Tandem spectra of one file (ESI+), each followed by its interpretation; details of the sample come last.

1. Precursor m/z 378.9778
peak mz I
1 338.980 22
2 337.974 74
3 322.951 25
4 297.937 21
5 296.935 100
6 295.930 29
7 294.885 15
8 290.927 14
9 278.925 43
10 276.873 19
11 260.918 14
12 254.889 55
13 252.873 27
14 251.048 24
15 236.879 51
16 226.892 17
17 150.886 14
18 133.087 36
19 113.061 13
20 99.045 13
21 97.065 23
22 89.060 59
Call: Reads as inorganic or metal-containing ion. Confidence 0.80. The spectrum may be mixed. Elutes at 20.8 min. Collision energy 30.

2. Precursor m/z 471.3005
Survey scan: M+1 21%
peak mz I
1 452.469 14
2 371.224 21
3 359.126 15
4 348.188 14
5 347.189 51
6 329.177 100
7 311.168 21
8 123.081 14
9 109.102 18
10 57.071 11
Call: No formula scored well. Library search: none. Elutes at 20.9 min. Collision energy 30.

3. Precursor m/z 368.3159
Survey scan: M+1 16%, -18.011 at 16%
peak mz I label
1 346.737 38
2 327.077 49
3 197.187 43
4 193.159 51 C13H21O+
5 181.863 37
6 175.149 87 C13H19+
7 152.875 39
8 123.117 56 C9H15+
9 109.102 59 C8H13+
10 101.061 37 C5H9O2+
11 95.086 100 C7H11+
12 81.070 81 C6H9+
13 67.055 75 C5H7+
Call: Best ion formula, uncertain: C22H42NO3+. Confidence 0.90. Elutes at 20.9 min. Collision energy 30.

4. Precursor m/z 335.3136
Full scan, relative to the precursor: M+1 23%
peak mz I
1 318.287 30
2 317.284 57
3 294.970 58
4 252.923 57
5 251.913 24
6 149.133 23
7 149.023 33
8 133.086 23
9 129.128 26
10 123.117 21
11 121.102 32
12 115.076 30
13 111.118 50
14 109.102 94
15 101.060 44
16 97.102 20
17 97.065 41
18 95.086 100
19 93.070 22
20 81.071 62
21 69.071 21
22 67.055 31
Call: Ion formula C22H40NO+; adduct and structure open. The selected precursor is its M+1 isotope peak. Confidence 0.90. Elutes at 21.1 min. Collision energy 30.

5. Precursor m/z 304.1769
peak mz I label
1 199.170 7
2 112.121 8
3 111.117 100 C8H15+
4 69.071 26 C5H9+
Call: [M+H]+ of C15H21N5O2; a weak lead is N=C(N)NCCCC1NC(=O)C(Cc2ccccc2)NC1=O or something close to it. This spectrum alone may not be enough to confirm it. Confidence 0.52. The spectrum may be mixed. Elutes at 21.2 min. Collision energy 30.
Structure candidates for C15H21N5O2 [M+H]+, most likely first: N=C(N)NCCCC1NC(=O)C(Cc2ccccc2)NC1=O (52%); none of these (48%)

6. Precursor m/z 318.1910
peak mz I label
1 254.889 20
2 252.935 17
3 236.879 12
4 234.960 20
5 234.926 12
6 226.106 15
7 225.102 28
8 216.951 14
9 213.149 22 C12H21O3+
10 150.055 15 C8H8NO2+
11 132.045 18
12 125.097 100 C8H13O+
13 113.060 17 C6H9O2+
14 111.118 54 C8H15+
15 109.102 13 C8H13+
16 109.066 14 C7H9O+
17 107.086 14 C8H11+
18 106.066 31
19 99.045 30 C5H7O2+
20 97.102 11 C7H13+
21 97.065 23 C6H9O+
22 69.071 16 C5H9+
Call: Best ion formula, uncertain: C15H28NO6+. Confidence 0.78. The spectrum may be mixed. Elutes at 21.2 min. Collision energy 30.

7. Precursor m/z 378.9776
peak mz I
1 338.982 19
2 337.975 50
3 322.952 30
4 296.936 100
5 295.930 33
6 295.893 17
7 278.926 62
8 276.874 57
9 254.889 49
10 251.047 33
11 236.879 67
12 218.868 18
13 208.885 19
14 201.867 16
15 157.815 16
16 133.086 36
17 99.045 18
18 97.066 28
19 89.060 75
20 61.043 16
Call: No formula scored well. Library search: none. The spectrum may be mixed. Elutes at 21.4 min. Collision energy 30.

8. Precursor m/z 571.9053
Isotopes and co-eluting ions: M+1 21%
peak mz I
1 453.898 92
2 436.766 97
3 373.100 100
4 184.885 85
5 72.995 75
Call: Reads as inorganic or metal-containing ion. Confidence 0.65. Elutes at 21.4 min. Collision energy 30.

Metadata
Organism listed for the study: Reticulitermes speratus
Mass spectrometer: Q Exactive
Run details: tissue: King food; organism: Reticulitermes speratus; isolate: KF_MT552
Repository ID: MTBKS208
